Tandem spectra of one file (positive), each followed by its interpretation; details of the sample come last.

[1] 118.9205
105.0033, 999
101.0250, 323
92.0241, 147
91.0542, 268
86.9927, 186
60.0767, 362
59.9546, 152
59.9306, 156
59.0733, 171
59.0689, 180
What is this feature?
No formula scored well. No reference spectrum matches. It comes off at 20 s.

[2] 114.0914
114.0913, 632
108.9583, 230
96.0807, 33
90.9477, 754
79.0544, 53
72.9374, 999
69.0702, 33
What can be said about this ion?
Ion formula probably C6H12NO+. Much of the strong signal is not assigned to this ion. It comes off at 55 s.

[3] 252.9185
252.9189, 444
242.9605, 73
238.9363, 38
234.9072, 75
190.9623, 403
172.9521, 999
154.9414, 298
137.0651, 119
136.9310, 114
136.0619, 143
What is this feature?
Reads as inorganic or metal-containing ion. Confidence 0.80. It comes off at 22 s.

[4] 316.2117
316.2110, 501 <precursor>
216.1217, 40
134.1134, 31
123.1166, 256 <C9H15+>
115.0390, 64 <C5H7O3+>
105.9075, 34
102.0913, 999 <C5H12NO+>
81.0698, 65 <C6H9+>
62.0604, 58 <C2H8NO+>
Best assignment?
Likely formula C16H29NO5 ([M+H]+, ion C16H30NO5+). Confidence 0.89. It comes off at 116 s.
Ranked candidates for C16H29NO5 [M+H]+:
  COC(=O)CCC(=O)OCCN1C(C)(C)CC(O)CC1(C)C, p=0.11
  CC1(C)CC(OC(=O)CCCC(=O)O)CC(C)(C)N1CCO (in silico), p=0.03
  COC(=O)CCC(=O)OC1CC(C)(C)N(CCO)C(C)(C)C1 (in silico), p=0.03
  none of these, p=0.83

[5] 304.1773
304.1755, 347 <precursor>
276.1818, 999 <C14H22N5O+>
259.1550, 207 <C14H19N4O+>
245.1285, 147 <C14H17N2O2+>
217.1330, 318 <C13H17N2O+>
172.1120, 217 <C12H14N+>
157.1082, 356 <C6H13N4O+>
120.0806, 206 <C8H10N+>
112.0868, 291 <C5H10N3+>
70.0654, 540 <C4H8N+>
Best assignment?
Tentatively N=C(N)NCCCC1NC(=O)C(Cc2ccccc2)NC1=O or a related isomer (C15H21N5O2, [M+H]+). Confidence 0.62. It comes off at 149 s.
Ranked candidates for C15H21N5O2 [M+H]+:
  N=C(N)NCCCC1NC(=O)C(Cc2ccccc2)NC1=O, p=0.62
  none of these, p=0.38

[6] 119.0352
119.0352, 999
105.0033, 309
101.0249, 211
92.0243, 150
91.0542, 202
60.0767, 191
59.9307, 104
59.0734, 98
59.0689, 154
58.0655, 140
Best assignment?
Ion formula probably C5H3N4+. Another ion of the same compound would help confirm this. It comes off at 21 s.

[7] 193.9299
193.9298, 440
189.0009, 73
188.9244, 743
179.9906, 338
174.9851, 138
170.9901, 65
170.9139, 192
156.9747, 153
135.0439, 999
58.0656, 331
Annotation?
Reads as inorganic or metal-containing ion. Confidence 0.80. It comes off at 23 s.

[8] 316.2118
316.2114, 922 <precursor>
216.1230, 999 <C10H18NO4+>
176.0916, 228 <C7H14NO4+>
159.0652, 251 <C7H11O4+>
123.1165, 66 <C9H15+>
115.0385, 60 <C5H7O3+>
102.0916, 44 <C5H12NO+>
99.0438, 38
85.0648, 68 <C5H9O+>
84.0807, 75 <C5H10N+>
Annotation?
[M+H]+ of C16H29NO5; best candidate, uncertain: COC(=O)CCC(=O)OCCN1C(C)(C)CC(O)CC1(C)C. Confidence 0.66. It comes off at 85 s.
Ranked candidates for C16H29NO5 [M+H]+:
  COC(=O)CCC(=O)OCCN1C(C)(C)CC(O)CC1(C)C, p=0.66
  C=C(CC(=O)OC)OOCCN1C(C)(C)CC(O)CC1(C)C, p=0.06
  COC(=O)CCC(=O)OCCN1C(C)(C)CCC(O)C1(C)C, p=0.03
  none of these, p=0.25

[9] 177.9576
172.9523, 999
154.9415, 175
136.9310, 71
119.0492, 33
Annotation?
Reads as inorganic or metal-containing ion. Confidence 0.80. It comes off at 22 s.

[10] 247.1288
247.1282, 149 <precursor>
230.1019, 161 <C10H16NO5+>
184.0965, 309 <C9H14NO3+>
156.1017, 46 <C8H14NO2+>
130.0497, 190 <C5H8NO3+ from *C(=O)CCC(N)C(=O)O>
118.0861, 801 <C5H12NO2+ from *NC(C(=O)O)C(C)C>
86.0964, 28
84.0445, 437 <C4H6NO+>
72.0810, 999 <C4H10N+ valine immonium>
55.0548, 25
Which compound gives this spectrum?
[M+H]+ of C10H18N2O5, probably gamma-glutamylvaline, CC(C)C(NC(=O)CCC(N)C(=O)O)C(=O)O. Confidence 0.71. It comes off at 27 s.
Ranked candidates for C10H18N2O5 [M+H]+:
  gamma-glutamylvaline, CC(C)C(NC(=O)CCC(N)C(=O)O)C(=O)O, p=0.71
  2-amino-5-[[(1S)-1-carboxybutyl]amino]-5-oxopentanoic acid, CCCC(NC(=O)CCC(N)C(=O)O)C(=O)O, p=0.04
  none of these, p=0.25

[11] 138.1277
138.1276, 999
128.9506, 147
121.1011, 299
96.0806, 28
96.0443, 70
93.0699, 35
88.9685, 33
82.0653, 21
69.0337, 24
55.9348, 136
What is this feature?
Ion formula C9H16N+; adduct and structure open. It comes off at 30 s.

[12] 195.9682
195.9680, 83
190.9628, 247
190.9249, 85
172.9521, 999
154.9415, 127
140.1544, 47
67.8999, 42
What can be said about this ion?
Reads as inorganic or metal-containing ion. Confidence 0.80. It comes off at 25 s.

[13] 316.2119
316.2115, 999 <precursor>
225.1019, 56
216.1231, 899 <C10H18NO4+>
176.0917, 227 <C7H14NO4+>
159.0652, 233 <C7H11O4+>
85.0648, 98 <C5H9O+>
81.0700, 51 <C6H9+>
65.8863, 54
Best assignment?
[M+H]+ of C16H29NO5; best candidate, uncertain: COC(=O)CCC(=O)OCCN1C(C)(C)CC(O)CC1(C)C. Confidence 0.64. It comes off at 62 s.
Ranked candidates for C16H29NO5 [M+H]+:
  COC(=O)CCC(=O)OCCN1C(C)(C)CC(O)CC1(C)C, p=0.64
  C=C(CC(=O)OC)OOCCN1C(C)(C)CC(O)CC1(C)C, p=0.06
  COC(=O)CCC(=O)OCCN1C(C)(C)CCC(O)C1(C)C, p=0.03
  none of these, p=0.27

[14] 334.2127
334.2125, 717 <precursor>
249.1599, 524 <C14H21N2O2+>
164.1068, 892 <C10H14NO+>
153.8799, 41
112.9696, 42
86.0601, 999 <C4H8NO+>
Annotation?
Likely formula C18H27N3O3 ([M+H]+, ion C18H28N3O3+). Confidence 0.82. It comes off at 148 s.

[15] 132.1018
132.1018, 41 <precursor>
122.0189, 122
113.9636, 178
108.9584, 52
100.0241, 54
99.0032, 53
90.9476, 197
90.9031, 52
86.0964, 999 <C5H12N+>
72.9373, 286
What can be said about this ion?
Tentatively Leucine, CC(C)CC(N)C(=O)O or a related isomer (C6H13NO2, [M+H]+). Class: Carboxylic acids and derivatives. Confidence 0.56. It comes off at 24 s.
Ranked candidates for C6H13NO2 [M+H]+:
  Leucine, CC(C)CC(N)C(=O)O, p=0.56
  Isoleucine, CCC(C)C(N)C(=O)O, p=0.06
  none of these, p=0.38

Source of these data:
Source given for the study: environmental samples
Instrument: Q Exactive
Method: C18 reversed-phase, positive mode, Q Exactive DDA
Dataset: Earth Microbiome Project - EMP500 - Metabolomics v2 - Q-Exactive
